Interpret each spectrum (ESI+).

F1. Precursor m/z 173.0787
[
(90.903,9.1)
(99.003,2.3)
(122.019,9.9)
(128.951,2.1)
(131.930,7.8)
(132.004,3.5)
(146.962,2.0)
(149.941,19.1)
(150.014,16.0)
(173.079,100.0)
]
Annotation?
Tentative composition C6H14NaO4+. This scan alone may not settle the call. Retention 1.0 min.

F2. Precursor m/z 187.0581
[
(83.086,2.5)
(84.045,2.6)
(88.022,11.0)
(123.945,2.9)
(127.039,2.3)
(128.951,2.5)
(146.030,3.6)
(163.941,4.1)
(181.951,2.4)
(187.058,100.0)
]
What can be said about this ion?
Tentative composition C6H12NaO5+. This scan alone may not settle the call. Retention 0.9 min.

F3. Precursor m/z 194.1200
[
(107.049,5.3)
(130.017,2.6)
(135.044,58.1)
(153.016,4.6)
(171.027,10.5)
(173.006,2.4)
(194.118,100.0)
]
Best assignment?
Tentative composition C11H16NO2+. Retention 1.0 min.
Peak formulas, by exact mass: 194.118: C11H16NO2+ (precursor); 135.044: C8H7O2+ (loss of C3H9N); 107.049: C7H7O+ (loss of C4H9NO)

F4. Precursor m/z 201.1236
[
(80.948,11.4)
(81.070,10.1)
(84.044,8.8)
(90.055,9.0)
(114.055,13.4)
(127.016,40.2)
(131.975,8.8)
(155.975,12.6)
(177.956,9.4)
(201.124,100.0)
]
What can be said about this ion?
Tentative composition C9H17N2O3+. Retention 1.1 min.

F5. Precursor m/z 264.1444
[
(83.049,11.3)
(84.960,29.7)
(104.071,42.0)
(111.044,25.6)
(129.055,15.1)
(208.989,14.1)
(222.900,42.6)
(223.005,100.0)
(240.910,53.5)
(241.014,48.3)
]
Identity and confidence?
Composition C11H22NO6+; not identified further. This scan alone may not settle the call. Much of the strong signal is not assigned to this ion. Retention 1.1 min.

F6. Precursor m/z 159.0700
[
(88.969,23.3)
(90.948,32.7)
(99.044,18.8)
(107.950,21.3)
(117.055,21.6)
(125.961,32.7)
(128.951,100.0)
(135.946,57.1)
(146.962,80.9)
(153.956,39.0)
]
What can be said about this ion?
Likely inorganic or metal-containing ion. This scan alone may not settle the call. Retention 1.3 min.

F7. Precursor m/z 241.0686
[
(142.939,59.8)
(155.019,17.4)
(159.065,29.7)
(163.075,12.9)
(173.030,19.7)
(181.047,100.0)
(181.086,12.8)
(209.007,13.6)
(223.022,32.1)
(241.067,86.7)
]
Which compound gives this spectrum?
Tentatively triacetin, CC(=O)OCC(COC(C)=O)OC(C)=O (C9H14O6, [M+Na]+). Retention 0.8 min.

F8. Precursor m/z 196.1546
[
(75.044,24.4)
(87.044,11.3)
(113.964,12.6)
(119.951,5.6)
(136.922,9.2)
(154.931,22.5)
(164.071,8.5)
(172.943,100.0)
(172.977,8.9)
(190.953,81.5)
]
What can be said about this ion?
Likely inorganic or metal-containing ion. Retention 1.0 min.

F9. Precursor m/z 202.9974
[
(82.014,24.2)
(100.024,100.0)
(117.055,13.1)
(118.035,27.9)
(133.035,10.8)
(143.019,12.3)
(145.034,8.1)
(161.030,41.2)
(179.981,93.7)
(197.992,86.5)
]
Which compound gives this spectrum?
No formula scored well. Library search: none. Retention 0.9 min.

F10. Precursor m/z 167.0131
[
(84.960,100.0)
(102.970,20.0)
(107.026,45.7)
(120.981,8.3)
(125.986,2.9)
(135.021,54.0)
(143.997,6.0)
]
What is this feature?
Reads as calcium adduct ion (CaC5H7N2O2+). This scan alone may not settle the call. Retention 1.1 min.

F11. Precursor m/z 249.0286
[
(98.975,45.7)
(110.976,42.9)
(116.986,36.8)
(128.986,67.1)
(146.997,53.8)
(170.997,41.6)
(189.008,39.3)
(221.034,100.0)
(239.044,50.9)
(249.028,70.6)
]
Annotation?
Reads as calcium adduct ion (CaC7H13O7+). Retention 0.9 min.

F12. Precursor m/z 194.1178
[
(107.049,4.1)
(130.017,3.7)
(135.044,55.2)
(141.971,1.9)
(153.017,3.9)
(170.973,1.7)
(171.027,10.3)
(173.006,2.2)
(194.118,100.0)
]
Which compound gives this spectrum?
Composition C11H16NO2+; not identified further. This scan alone may not settle the call. Retention 1.1 min.
Peak formulas, by exact mass: 194.118: C11H16NO2+ (precursor); 135.044: C8H7O2+ (loss of C3H9N); 107.049: C7H7O+ (loss of C4H9NO)

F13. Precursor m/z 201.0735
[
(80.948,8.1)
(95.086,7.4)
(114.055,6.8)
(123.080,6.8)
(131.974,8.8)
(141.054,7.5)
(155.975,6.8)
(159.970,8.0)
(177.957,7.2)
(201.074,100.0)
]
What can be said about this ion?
No formula scored well. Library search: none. Retention 0.9 min.

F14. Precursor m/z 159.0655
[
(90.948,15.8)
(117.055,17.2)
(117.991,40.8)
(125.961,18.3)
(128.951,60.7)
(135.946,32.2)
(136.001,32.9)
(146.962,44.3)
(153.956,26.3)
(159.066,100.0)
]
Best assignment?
Tentative composition C7H11O4+. May be an in-source fragment. Much of the strong signal is not assigned to this ion. Retention 0.9 min.

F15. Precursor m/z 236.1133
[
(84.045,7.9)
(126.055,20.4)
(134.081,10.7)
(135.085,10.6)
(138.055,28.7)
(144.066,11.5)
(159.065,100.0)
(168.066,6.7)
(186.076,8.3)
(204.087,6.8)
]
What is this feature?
Ion C9H18NO6+, likely [M+H]+ of C9H17NO6; structure open. Retention 0.8 min.
Peak formulas, by exact mass: 204.087: C8H14NO5+ (loss of CH4O); 186.076: C8H12NO4+ (loss of CH6O2); 168.066: C8H10NO3+ (loss of CH8O3); 159.065: C7H11O4+ (loss of C2H7NO2); 144.066: C6H10NO3+ (loss of C3H8O3); 138.055: C7H8NO2+ (loss of C2H10O4); 134.081: C5H12NO3+; 126.055: C6H8NO2+; 84.045: C4H6NO+

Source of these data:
Source given for the study: environmental samples
MS platform: Q Exactive
Material: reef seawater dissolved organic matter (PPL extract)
Extract: solid-phase extraction (PPL)
Setting: coral reef, Moorea
Dataset: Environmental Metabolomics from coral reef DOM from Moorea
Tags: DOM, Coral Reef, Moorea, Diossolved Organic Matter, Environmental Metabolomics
